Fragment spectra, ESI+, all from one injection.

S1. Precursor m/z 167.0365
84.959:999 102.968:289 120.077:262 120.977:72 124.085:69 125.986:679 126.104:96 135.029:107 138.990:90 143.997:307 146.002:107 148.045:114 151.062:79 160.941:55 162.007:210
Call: Probably not a sample metabolite as such: calcium adduct ion, CaC5H9N3O+. Estimated probability 0.62. Observed at 1.0 min.

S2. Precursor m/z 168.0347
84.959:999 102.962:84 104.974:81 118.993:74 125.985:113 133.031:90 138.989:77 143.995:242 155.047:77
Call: Likely inorganic or metal-containing ion. Estimated probability 0.80. Observed at 1.8 min.

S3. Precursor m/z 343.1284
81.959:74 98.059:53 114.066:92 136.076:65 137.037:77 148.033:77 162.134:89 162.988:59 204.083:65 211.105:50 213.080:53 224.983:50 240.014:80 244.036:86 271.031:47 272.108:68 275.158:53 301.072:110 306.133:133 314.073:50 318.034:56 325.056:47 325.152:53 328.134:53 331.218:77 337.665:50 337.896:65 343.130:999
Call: Tentative composition C18H19N2O5+. A better scan would help confirm this. Observed at 2.3 min.

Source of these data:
Source: Homo sapiens
Mass spectrometer: impact
Preparation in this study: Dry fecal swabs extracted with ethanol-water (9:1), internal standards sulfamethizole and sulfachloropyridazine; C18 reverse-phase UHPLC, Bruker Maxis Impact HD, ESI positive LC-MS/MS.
Sample metadata: material: feces; extract: ethanol-water (9:1); method: C18 reverse phase, ESI positive, Maxis Impact HD; clinical group: healthy; time: day 12
Data set: Malawi Legume Study
